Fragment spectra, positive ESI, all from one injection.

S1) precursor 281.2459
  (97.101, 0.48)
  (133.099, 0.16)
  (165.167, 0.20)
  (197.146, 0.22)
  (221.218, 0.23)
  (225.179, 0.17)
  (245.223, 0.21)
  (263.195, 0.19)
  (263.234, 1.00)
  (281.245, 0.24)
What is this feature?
Composition C18H33O2+; not identified further. This scan alone may not settle the call. Observed at 6.3 min.

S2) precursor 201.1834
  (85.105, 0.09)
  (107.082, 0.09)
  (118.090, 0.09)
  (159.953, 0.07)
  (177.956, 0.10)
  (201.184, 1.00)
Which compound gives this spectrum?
Composition C12H25O2+; not identified further. This scan alone may not settle the call. Observed at 6.3 min.

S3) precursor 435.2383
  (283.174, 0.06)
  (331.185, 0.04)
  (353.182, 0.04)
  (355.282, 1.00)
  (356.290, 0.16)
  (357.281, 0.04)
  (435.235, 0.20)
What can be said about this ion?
Likely formula C19H40O7S ([M+Na]+, ion C19H40NaO7S+). Observed at 6.3 min.
Possible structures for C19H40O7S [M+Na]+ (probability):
- 0.40 2-[2-(2-tridecoxyethoxy)ethoxy]ethyl hydrogen sulfate, CCCCCCCCCCCCCOCCOCCOCCOS(=O)(=O)O
- 0.60 something else
Peak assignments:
- 435.235: C19H40NaO7S+ (precursor)
- 355.282: C19H40NaO4+ (SO3 lost)

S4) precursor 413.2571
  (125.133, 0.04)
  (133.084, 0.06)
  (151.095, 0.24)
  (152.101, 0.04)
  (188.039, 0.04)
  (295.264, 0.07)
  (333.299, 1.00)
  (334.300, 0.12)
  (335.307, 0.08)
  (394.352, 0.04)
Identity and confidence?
[M+H]+ of C19H40O7S; a weak lead is 2-[2-(2-tridecoxyethoxy)ethoxy]ethyl hydrogen sulfate, CCCCCCCCCCCCCOCCOCCOCCOS(=O)(=O)O or something close to it. This scan alone may not settle the call. Observed at 6.3 min.
Possible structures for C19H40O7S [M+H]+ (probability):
- 0.66 2-[2-(2-tridecoxyethoxy)ethoxy]ethyl hydrogen sulfate, CCCCCCCCCCCCCOCCOCCOCCOS(=O)(=O)O
- 0.34 something else
Peak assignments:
- 333.299: C19H41O4+ (SO3 lost)
- 133.084: C6H13O3+
- 125.133: C9H17+

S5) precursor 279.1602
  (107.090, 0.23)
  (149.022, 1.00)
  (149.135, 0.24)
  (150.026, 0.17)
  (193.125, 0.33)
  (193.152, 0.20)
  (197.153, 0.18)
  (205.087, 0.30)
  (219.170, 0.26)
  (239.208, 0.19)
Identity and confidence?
[M+H]+ of C16H22O4; a weak lead is Dibutyl phthalate, CCCCOC(=O)c1ccccc1C(=O)OCCCC or something close to it. Observed at 6.3 min.

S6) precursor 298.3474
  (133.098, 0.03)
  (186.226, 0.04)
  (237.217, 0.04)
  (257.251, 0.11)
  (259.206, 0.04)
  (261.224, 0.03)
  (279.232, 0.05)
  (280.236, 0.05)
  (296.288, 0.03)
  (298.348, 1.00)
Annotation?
Tentative composition C20H44N+. This scan alone may not settle the call. Observed at 6.3 min.

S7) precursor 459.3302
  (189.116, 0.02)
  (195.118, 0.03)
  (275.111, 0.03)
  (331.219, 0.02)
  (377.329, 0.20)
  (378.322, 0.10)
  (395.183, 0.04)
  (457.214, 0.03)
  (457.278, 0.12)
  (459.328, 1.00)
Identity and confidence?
Tentative composition C23H48NaO7+. This ion alone may not settle the call. Observed at 6.3 min.

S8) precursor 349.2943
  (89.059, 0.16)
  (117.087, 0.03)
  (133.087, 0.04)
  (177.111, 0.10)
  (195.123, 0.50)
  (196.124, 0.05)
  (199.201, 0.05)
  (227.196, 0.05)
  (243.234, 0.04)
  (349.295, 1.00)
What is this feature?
Likely formula C19H40O5 ([M+H]+, ion C19H41O5+). This scan alone may not settle the call. Observed at 6.3 min.
Possible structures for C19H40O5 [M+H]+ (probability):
- 0.30 2-[2-[2-(2-undecoxyethoxy)ethoxy]ethoxy]ethanol, CCCCCCCCCCCOCCOCCOCCOCCO
- 0.06 2-[2-[2-[2-(3-methyldecoxy)ethoxy]ethoxy]ethoxy]ethanol, CCCCCCCC(C)CCOCCOCCOCCOCCO
- 0.04 2-[2-[2-[2-(2-methyldecoxy)ethoxy]ethoxy]ethoxy]ethanol, CCCCCCCCC(C)COCCOCCOCCOCCO
- 0.04 2-[2-[2-[2-(2-ethylnonoxy)ethoxy]ethoxy]ethoxy]ethanol, CCCCCCCC(CC)COCCOCCOCCOCCO
- 0.03 2-[2-[2-(2-undecan-5-yloxyethoxy)ethoxy]ethoxy]ethanol, CCCCCCC(CCCC)OCCOCCOCCOCCO
- 0.53 something else
Peak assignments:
- 349.295: C19H41O5+ (precursor)
- 195.123: C8H19O5+ (C11H22 lost)

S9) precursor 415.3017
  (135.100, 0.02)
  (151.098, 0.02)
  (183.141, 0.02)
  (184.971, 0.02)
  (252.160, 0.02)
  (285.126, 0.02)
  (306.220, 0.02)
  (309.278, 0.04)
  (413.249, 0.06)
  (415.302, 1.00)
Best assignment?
Tentative composition C21H44NaO6+. This ion alone may not settle the call. Observed at 6.3 min.

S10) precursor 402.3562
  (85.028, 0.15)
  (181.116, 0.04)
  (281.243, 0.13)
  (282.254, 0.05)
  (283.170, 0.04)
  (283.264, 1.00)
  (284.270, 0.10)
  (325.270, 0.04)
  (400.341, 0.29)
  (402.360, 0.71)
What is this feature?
[M]+ of C23H48NO4; a weak lead is 2-hexadecanoyloxyethyl-bis(2-hydroxyethyl)-methylazanium, CCCCCCCCCCCCCCCC(=O)OCC[N+](C)(CCO)CCO or something close to it. This scan alone may not settle the call. Observed at 6.3 min.
Possible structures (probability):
- 0.64 2-hexadecanoyloxyethyl-bis(2-hydroxyethyl)-methylazanium, CCCCCCCCCCCCCCCC(=O)OCC[N+](C)(CCO)CCO as [M]+
- 0.03 2-[2-[2-(methylamino)ethoxy]ethoxy]ethyl hexadecanoate, CCCCCCCCCCCCCCCC(=O)OCCOCCOCCNC as [M+H]+
- 0.33 something else
Peak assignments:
- 402.360: C23H48NO4+ (precursor)
- 283.264: C18H35O2+ (C5H13NO2 lost)
- 85.028: C4H5O2+

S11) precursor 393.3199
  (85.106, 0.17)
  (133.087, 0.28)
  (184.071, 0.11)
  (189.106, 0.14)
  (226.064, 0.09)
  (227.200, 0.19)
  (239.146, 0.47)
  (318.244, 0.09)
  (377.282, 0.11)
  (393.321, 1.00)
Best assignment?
Tentative composition C21H45O6+. This scan alone may not settle the call. Observed at 6.3 min.

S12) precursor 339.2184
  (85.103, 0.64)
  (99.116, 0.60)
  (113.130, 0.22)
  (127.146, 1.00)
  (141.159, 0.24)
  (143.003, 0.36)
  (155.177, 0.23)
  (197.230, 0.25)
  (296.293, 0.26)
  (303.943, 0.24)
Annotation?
Tentative composition C16H35O5S+. This scan alone may not settle the call. Much of the strong signal is not assigned to this ion. Observed at 6.4 min.

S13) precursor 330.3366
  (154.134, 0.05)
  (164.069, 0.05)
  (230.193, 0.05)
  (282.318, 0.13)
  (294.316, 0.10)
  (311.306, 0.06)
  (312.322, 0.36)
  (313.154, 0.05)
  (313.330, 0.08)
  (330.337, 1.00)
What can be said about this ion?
Tentative composition C20H44NO2+. Observed at 6.4 min.

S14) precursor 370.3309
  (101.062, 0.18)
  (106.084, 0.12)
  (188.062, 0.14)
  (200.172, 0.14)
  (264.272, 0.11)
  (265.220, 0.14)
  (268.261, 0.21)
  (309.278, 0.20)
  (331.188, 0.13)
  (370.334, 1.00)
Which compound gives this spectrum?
Tentative composition C22H44NO3+. Observed at 6.4 min.

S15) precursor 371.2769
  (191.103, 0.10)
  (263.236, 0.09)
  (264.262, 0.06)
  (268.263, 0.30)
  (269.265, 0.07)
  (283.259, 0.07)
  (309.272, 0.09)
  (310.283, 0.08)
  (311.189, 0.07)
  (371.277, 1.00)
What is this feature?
Tentative composition C19H40NaO5+. This ion alone may not settle the call. Observed at 6.4 min.

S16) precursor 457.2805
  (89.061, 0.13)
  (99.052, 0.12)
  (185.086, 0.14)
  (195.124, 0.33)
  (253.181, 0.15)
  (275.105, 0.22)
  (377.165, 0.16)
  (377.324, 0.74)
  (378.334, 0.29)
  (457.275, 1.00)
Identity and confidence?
Tentative composition C22H42NaO8+. This scan alone may not settle the call. Observed at 6.4 min.

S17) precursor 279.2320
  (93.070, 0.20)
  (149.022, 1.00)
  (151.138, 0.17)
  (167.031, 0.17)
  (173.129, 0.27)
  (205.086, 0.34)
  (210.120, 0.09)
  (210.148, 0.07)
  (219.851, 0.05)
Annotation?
Composition C18H31O2+; not identified further. This scan alone may not settle the call. Much of the strong signal is not assigned to this ion. Observed at 6.4 min.

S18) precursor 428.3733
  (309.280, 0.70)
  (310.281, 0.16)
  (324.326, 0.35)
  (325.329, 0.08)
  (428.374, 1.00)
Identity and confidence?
[M]+ of C25H50NO4; a weak lead is CCCCCCCCC=CCCCCCCCC(=O)OCC[N+](C)(CCO)CCO or something close to it. This scan alone may not settle the call. Observed at 6.4 min.
Possible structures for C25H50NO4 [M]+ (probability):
- 0.53 CCCCCCCCC=CCCCCCCCC(=O)OCC[N+](C)(CCO)CCO
- 0.47 something else
Peak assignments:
- 428.374: C25H50NO4+ (precursor)
- 324.326: C21H42NO+ (C4H8O3 lost)
- 309.280: C20H37O2+ (C5H13NO2 lost)

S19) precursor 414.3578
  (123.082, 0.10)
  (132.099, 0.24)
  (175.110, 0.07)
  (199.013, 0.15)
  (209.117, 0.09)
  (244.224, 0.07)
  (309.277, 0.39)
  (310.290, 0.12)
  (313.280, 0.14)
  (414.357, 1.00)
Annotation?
Tentative composition C24H48NO4+. Observed at 6.4 min.

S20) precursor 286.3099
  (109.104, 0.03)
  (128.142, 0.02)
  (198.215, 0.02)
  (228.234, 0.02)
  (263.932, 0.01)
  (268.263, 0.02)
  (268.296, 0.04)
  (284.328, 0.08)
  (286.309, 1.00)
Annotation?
Tentative composition C18H40NO+. Observed at 6.4 min.

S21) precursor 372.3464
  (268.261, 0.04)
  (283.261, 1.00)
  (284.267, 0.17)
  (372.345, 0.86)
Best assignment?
Likely 2-hexadecanoyloxyethyl-(2-hydroxyethyl)-dimethylazanium, CCCCCCCCCCCCCCCC(=O)OCC[N+](C)(C)CCO or a close isomer (C22H46NO3, [M]+). Observed at 6.4 min.
Possible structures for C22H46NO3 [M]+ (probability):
- 0.82 2-hexadecanoyloxyethyl-(2-hydroxyethyl)-dimethylazanium, CCCCCCCCCCCCCCCC(=O)OCC[N+](C)(C)CCO
- 0.18 something else
Peak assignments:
- 372.345: C22H46NO3+ (precursor)
- 283.261: C18H35O2+ (C4H11NO lost)

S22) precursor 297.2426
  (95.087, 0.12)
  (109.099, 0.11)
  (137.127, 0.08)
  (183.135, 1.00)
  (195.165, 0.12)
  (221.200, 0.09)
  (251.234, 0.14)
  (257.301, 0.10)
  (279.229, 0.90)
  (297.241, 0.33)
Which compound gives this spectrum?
Likely formula C18H32O3 ([M+H]+, ion C18H33O3+). Observed at 6.4 min.

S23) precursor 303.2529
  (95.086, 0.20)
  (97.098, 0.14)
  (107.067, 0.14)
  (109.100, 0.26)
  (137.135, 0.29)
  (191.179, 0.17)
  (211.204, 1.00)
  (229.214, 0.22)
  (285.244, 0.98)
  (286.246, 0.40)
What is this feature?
Composition C17H35O4+; not identified further. This scan alone may not settle the call. Observed at 6.5 min.

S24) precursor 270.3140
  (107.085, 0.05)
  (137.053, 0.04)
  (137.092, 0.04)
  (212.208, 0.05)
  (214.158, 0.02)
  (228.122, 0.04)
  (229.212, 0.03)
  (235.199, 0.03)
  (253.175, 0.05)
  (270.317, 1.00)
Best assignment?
Tentative composition C18H40N+. Observed at 6.5 min.

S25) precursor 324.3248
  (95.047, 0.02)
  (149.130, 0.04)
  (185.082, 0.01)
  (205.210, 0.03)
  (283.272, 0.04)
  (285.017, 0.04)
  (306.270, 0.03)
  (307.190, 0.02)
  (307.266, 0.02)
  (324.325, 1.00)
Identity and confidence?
Tentative composition C21H42NO+. This scan alone may not settle the call. Observed at 6.5 min.

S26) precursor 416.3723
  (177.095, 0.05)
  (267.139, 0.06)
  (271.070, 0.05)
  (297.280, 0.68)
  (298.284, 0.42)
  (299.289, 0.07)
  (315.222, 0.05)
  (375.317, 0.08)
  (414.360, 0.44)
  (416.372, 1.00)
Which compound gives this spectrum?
Tentative composition C24H50NO4+. This scan alone may not settle the call. Observed at 6.5 min.
Peak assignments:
- 416.372: C24H50NO4+ (precursor)
- 297.280: C19H37O2+ (C5H13NO2 lost)

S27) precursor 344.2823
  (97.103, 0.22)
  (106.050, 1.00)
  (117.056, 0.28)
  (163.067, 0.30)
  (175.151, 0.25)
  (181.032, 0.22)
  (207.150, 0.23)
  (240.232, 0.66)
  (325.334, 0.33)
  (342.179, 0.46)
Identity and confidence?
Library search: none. No formula scored well. Fragments with one fitting formula: 106.050 C3H8NO3+. Observed at 6.5 min.

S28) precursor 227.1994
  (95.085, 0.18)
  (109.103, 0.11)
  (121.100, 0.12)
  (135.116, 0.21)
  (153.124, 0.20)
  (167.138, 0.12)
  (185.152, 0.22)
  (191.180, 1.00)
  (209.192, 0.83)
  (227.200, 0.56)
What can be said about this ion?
Likely formula C14H26O2 ([M+H]+, ion C14H27O2+). This scan alone may not settle the call. Observed at 6.6 min.
Possible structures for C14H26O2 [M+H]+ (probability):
- 0.17 delta-Tetradecalactone, CCCCCCCCCC1CCCC(=O)O1
- 0.83 something else
Peak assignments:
- 227.200: C14H27O2+ (precursor)
- 191.180: C14H23+ (2 H2O lost)
- 185.152: C11H21O2+ (C3H6 lost)
- 121.100: C9H13+ (C5H14O2 lost)
- 95.085: C7H11+ (C7H16O2 lost)

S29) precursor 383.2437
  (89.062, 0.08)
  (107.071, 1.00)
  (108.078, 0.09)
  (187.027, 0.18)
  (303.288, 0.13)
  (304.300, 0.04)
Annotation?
Likely 2-(2-tetradecoxyethoxy)ethyl hydrogen sulfate, CCCCCCCCCCCCCCOCCOCCOS(=O)(=O)O or a close isomer (C18H38O6S, [M+H]+). Observed at 6.6 min.
Possible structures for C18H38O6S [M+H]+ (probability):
- 0.75 2-(2-tetradecoxyethoxy)ethyl hydrogen sulfate, CCCCCCCCCCCCCCOCCOCCOS(=O)(=O)O
- 0.25 something else
Peak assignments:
- 303.288: C18H39O3+ (SO3 lost)
- 187.027: C4H11O6S+ (C14H28 lost)
- 107.071: C4H11O3+

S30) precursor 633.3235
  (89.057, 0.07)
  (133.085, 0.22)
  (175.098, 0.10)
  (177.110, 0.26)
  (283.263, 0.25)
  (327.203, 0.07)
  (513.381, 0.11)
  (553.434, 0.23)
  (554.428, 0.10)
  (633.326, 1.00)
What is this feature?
Tentative composition C32H50NaO11+. Observed at 6.6 min.
Peak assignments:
- 633.326: C32H50NaO11+ (precursor)
- 327.203: C14H31O8+
- 283.263: C18H35O2+
- 175.098: C8H15O4+
- 133.085: C6H13O3+

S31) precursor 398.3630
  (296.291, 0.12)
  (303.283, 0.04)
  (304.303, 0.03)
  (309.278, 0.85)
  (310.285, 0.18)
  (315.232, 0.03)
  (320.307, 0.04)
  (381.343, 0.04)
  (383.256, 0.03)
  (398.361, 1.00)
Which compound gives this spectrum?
[M]+ of C24H48NO3; a weak lead is CCCCCCCCC=CCCCCCCCC(=O)OCC[N+](C)(C)CCO or something close to it. This scan alone may not settle the call. Observed at 6.6 min.
Possible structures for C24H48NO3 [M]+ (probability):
- 0.53 CCCCCCCCC=CCCCCCCCC(=O)OCC[N+](C)(C)CCO
- 0.47 something else
Peak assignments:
- 398.361: C24H48NO3+ (precursor)
- 309.278: C20H37O2+ (C4H11NO lost)

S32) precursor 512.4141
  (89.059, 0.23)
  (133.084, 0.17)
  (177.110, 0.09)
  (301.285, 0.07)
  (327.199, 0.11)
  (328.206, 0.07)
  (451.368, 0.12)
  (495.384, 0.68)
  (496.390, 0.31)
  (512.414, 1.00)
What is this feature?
[M+NH4]+ of C26H54O8; a weak lead is Dodecylheptaglycol, CCCCCCCCCCCCOCCOCCOCCOCCOCCOCCOCCO or something close to it. This scan alone may not settle the call. Observed at 6.7 min.
Possible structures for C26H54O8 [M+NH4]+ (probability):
- 0.55 Dodecylheptaglycol, CCCCCCCCCCCCOCCOCCOCCOCCOCCOCCOCCO
- 0.45 something else
Peak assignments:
- 512.414: C26H58NO8+ (precursor)
- 495.384: C26H55O8+ (NH3 lost)
- 327.199: C14H31O8+ (C12H27N lost)
- 89.059: C4H9O2+

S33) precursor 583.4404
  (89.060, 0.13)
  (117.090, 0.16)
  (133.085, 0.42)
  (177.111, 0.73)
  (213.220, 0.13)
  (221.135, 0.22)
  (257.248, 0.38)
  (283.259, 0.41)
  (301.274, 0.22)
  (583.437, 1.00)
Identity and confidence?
[M+H]+ of C30H62O10; a weak lead is Polidocanol, CCCCCCCCCCCCOCCOCCOCCOCCOCCOCCOCCOCCOCCO or something close to it. Observed at 6.7 min.
Possible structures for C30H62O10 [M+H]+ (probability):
- 0.58 Polidocanol, CCCCCCCCCCCCOCCOCCOCCOCCOCCOCCOCCOCCOCCO
- 0.04 CCCCCCCCCCCCC(O)COCCOCCOCCOCCOCCOCCOCCOCCO
- 0.38 something else
Peak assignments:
- 583.437: C30H63O10+ (precursor)
- 301.274: C18H37O3+
- 257.248: C16H33O2+
- 213.220: C14H29O+
- 177.111: C8H17O4+
- 133.085: C6H13O3+
- 117.090: C6H13O2+
- 89.060: C4H9O2+

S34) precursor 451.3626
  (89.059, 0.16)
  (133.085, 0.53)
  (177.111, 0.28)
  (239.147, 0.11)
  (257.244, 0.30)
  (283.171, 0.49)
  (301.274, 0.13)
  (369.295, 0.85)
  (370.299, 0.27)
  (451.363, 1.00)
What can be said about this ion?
Composition C24H51O7+; not identified further. This scan alone may not settle the call. Observed at 6.7 min.

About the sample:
Organism: Homo sapiens
Acquired on: maXis
Preparation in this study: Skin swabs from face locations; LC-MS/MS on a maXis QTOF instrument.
Material: facial skin swab
Treatment: Colgate facial cleanser
Time: day 14, 0 hours after use
Dataset: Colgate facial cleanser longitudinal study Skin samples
Tags: Facial cleanser, skin, temporal
Repository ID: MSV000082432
